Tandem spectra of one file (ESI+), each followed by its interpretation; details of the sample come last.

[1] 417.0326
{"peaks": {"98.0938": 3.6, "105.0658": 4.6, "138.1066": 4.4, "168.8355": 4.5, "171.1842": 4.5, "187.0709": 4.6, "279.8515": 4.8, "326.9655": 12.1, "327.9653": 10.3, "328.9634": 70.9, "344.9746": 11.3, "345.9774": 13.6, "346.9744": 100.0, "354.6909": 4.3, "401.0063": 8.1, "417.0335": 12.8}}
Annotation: Reads as inorganic or metal-containing ion. (p = 0.80). Retention 55.7 min.

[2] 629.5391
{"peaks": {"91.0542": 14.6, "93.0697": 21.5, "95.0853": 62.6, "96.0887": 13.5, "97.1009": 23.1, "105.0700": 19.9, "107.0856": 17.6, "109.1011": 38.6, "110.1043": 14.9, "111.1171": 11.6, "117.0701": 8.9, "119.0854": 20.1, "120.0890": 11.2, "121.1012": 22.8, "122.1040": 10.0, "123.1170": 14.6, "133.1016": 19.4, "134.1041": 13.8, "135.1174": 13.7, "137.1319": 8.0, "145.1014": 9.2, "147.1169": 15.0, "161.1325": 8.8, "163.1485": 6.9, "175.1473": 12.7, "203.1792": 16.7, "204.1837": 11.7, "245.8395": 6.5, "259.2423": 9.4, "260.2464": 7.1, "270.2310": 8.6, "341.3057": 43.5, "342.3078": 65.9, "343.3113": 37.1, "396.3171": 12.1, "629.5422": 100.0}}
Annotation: Tentative composition C41H71O4+. The selected precursor is its M+2 isotope peak. (p = 0.56). Retention 56.8 min.

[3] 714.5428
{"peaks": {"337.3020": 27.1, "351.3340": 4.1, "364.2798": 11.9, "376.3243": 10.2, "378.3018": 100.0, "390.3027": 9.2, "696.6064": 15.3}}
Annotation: The ion is C40H77NO7P+. Likely class: Glycerophospholipids. A better scan would help confirm this. (p = 0.96). Retention 57.2 min.
Fragment ions: m/z 378.3018 C23H40NO3+

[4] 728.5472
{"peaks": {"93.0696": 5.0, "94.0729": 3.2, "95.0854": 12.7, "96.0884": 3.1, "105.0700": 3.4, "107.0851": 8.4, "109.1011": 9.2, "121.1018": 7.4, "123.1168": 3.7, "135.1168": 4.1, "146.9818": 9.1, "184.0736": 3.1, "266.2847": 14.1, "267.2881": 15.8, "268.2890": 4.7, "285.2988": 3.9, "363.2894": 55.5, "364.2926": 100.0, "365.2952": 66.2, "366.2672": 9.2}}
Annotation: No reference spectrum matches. No confident formula. Small ions: 121.1018 C9H13+, 109.1011 C8H13+, 107.0851 C8H11+, 95.0854 C7H11+. Retention 56.5 min.

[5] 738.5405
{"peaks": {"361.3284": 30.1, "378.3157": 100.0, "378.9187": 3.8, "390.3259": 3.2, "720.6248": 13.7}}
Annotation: The ion is C42H77NO7P+. Likely class: Glycerophospholipids. A better scan would help confirm this. (p = 0.98). Retention 56.2 min.
Fragment ions: m/z 378.3157 C27H40N+

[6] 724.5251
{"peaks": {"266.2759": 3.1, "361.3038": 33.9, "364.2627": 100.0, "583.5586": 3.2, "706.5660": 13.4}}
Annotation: Tentative composition C41H75NO7P+. Likely class: Glycerophospholipids. (p = 0.80). Retention 55.8 min.

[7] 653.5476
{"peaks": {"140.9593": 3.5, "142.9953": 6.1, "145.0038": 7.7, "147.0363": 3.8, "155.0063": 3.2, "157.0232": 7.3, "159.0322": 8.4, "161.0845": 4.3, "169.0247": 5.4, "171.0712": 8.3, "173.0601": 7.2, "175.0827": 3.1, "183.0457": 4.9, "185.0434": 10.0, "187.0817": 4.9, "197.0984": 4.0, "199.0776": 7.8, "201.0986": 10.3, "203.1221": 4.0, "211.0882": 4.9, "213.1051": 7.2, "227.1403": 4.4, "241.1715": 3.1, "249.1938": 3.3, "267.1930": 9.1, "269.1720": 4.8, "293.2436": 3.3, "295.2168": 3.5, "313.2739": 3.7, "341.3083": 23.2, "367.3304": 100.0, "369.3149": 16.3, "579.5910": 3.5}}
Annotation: The ion is C43H73O4+. A better scan would help confirm this. Some main peaks are unassigned, so the spectrum may be mixed. Retention 56.9 min.

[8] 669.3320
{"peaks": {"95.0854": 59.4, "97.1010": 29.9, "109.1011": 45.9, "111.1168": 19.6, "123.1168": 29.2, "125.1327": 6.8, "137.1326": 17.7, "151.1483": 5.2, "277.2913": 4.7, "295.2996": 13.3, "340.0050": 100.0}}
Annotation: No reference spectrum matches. No confident formula. Small ions: 151.1483 C11H19+, 137.1326 C10H17+, 125.1327 C9H17+, 123.1168 C9H15+, 111.1168 C8H15+, 109.1011 C8H13+, 97.1010 C7H13+, 95.0854 C7H11+. Retention 56.4 min.

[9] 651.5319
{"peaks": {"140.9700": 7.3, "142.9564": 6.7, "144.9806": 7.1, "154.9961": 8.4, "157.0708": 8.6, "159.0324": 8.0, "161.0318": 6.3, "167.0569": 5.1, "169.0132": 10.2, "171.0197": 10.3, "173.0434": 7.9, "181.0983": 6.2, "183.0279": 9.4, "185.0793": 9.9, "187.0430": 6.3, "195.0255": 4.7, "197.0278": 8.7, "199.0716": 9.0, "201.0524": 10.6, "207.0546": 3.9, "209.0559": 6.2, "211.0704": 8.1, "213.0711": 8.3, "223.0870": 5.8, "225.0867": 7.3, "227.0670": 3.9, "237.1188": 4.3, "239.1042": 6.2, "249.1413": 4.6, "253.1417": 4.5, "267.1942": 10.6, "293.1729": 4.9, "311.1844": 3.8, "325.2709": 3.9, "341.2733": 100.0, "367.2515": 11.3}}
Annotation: The ion is C43H71O4+. A better scan would help confirm this. Some main peaks are unassigned, so the spectrum may be mixed. Retention 56.1 min.

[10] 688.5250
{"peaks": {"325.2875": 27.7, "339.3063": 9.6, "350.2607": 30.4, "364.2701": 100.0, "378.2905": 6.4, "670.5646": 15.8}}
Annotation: The ion is C38H75NO7P+. A better scan would help confirm this. Retention 56.3 min.

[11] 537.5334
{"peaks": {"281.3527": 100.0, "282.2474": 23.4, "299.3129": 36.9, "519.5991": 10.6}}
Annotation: Tentative composition C34H69N2O2+. A better scan would help confirm this. Some main peaks are unassigned, so the spectrum may be mixed. Retention 57.3 min.

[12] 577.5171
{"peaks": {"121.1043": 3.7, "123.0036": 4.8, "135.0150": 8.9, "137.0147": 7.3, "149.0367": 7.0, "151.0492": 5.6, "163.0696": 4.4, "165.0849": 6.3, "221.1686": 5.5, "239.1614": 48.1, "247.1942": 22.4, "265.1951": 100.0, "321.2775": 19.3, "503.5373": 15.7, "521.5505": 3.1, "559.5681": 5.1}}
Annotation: Tentative composition C37H69O4+. Retention 55.9 min.

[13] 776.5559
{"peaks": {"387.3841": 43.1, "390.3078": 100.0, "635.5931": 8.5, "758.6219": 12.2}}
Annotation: The ion is C45H79NO7P+. A better scan would help confirm this. Retention 55.8 min.

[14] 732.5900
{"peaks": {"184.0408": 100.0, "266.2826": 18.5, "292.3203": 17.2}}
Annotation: Tentative composition C41H83NO7P+. A better scan would help confirm this. Retention 55.7 min.

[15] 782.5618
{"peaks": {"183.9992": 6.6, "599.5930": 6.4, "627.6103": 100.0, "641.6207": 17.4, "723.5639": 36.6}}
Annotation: Likely the lipid PC 34:1 (C42H82NO8P, [M+Na]+). A better scan would help confirm this. (p = 0.79). Retention 57.3 min.
Fragment ions: m/z 183.9992 CH8NNaO6P+

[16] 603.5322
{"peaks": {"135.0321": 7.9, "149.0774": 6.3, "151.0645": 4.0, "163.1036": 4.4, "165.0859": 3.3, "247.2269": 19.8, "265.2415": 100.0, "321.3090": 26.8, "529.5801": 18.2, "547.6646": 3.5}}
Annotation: The ion is C39H71O4+. A better scan would help confirm this. Some main peaks are unassigned, so the spectrum may be mixed. Retention 56.3 min.

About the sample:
Source: Homo sapiens
Instrument: LTQ Orbitrap Velos
Study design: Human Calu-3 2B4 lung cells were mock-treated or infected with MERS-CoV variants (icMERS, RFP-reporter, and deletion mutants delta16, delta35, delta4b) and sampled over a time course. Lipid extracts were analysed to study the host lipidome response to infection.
Run details: time: 3 hours; method: lipidomics, positive mode; material: Calu-3 2B4 cells; treatment: MERS-CoV delta4b mutant infection
Dataset: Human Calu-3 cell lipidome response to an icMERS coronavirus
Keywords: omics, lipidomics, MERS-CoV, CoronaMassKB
